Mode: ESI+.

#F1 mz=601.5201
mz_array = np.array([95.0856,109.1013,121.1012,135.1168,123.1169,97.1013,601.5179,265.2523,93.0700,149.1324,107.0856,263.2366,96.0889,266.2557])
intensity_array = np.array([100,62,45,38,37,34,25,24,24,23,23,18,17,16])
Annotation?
Likely formula C39H70O5 ([M+H-H2O]+, ion C39H69O4+). Confidence 0.81. Elutes at 65.0 min.
Peaks: m/z 601.5179 precursor; m/z 265.2523 C18H33O+; m/z 263.2366 C18H31O+; m/z 149.1324 C11H17+; m/z 135.1168 C10H15+; m/z 123.1169 C9H15+; m/z 121.1012 C9H13+; m/z 109.1013 C8H13+; m/z 107.0856 C8H11+; m/z 97.1013 C7H13+; m/z 95.0856 C7H11+; m/z 93.0700 C7H9+

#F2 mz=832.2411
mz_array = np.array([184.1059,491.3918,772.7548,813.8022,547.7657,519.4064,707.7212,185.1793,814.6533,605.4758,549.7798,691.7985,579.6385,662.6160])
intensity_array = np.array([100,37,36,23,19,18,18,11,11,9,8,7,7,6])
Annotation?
Reads as siloxane background ion. This scan alone may not settle the call. Confidence 0.93. Elutes at 64.2 min.

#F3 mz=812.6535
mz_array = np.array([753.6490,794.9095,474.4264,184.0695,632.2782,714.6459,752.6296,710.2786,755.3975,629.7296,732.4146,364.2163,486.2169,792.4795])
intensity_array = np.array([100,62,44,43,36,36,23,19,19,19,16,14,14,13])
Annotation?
Ion formula probably C47H91NO7P+. Elutes at 64.5 min.

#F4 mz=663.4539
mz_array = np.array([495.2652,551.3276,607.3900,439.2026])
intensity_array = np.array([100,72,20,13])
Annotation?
Likely Tris(2,4-di-tert-butylphenyl)phosphate, CC(C)(C)c1ccc(OP(=O)(Oc2ccc(C(C)(C)C)cc2C(C)(C)C)Oc2ccc(C(C)(C)C)cc2C(C)(C)C)c(C(C)(C)C)c1 (C42H63O4P, [M+H]+). Likely class: Organic phosphoric acids and derivatives. Confidence 0.80. Elutes at 64.9 min.
Peaks: m/z 607.3900 C38H56O4P+; m/z 551.3276 C34H48O4P+; m/z 495.2652 C30H40O4P+; m/z 439.2026 C26H32O4P+
Chance of each structure for C42H63O4P [M+H]+: Tris(2,4-di-tert-butylphenyl)phosphate, CC(C)(C)c1ccc(OP(=O)(Oc2ccc(C(C)(C)C)cc2C(C)(C)C)Oc2ccc(C(C)(C)C)cc2C(C)(C)C)c(C(C)(C)C)c1, p=0.80; tris(3,5-ditert-butylphenyl) phosphate, CC(C)(C)c1cc(OP(=O)(Oc2cc(C(C)(C)C)cc(C(C)(C)C)c2)Oc2cc(C(C)(C)C)cc(C(C)(C)C)c2)cc(C(C)(C)C)c1, p=0.04; something else, p=0.16

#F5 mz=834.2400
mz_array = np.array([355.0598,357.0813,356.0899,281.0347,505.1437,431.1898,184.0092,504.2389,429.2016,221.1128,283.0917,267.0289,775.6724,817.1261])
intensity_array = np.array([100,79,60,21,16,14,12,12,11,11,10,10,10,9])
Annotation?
Reads as siloxane background ion. This scan alone may not settle the call. Confidence 0.93. Elutes at 64.2 min.

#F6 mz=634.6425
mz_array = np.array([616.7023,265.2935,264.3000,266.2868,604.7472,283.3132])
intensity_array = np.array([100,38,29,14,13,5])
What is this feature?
Ion formula probably C42H82NO2+. The selected precursor is its M+2 isotope peak. Elutes at 64.6 min.

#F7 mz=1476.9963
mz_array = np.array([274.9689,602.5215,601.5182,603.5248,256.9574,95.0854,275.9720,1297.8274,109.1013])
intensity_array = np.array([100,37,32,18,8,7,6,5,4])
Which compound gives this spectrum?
Ion formula probably C81H146NaO17P2+. The selected precursor is its M+1 isotope peak. Confidence 0.67. Elutes at 64.9 min.

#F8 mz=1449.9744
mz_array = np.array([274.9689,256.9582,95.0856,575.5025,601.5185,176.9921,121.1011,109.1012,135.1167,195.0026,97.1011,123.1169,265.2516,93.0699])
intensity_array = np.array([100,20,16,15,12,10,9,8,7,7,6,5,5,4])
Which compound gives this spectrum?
Ion formula probably C79H144NaO17P2+. Confidence 0.64. Elutes at 64.8 min.
Peaks: m/z 274.9689 C3H10NaO9P2+; m/z 265.2516 C18H33O+; m/z 256.9582 C3H8NaO8P2+; m/z 195.0026 C3H9NaO6P+; m/z 176.9921 C3H7NaO5P+; m/z 135.1167 C10H15+; m/z 123.1169 C9H15+; m/z 121.1011 C9H13+; m/z 109.1012 C8H13+; m/z 97.1011 C7H13+; m/z 95.0856 C7H11+; m/z 93.0699 C7H9+

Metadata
Sample origin: Homo sapiens
Instrument: LTQ Orbitrap Velos
Preparation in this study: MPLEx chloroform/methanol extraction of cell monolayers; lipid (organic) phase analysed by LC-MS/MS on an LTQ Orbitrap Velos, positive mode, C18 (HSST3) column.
Strain: Calu-3
Treatment: mock infection
Time: 7 h
Method: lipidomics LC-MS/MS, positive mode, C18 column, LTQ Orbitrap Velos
Material: cultured lung cells, lipid extract
Extract: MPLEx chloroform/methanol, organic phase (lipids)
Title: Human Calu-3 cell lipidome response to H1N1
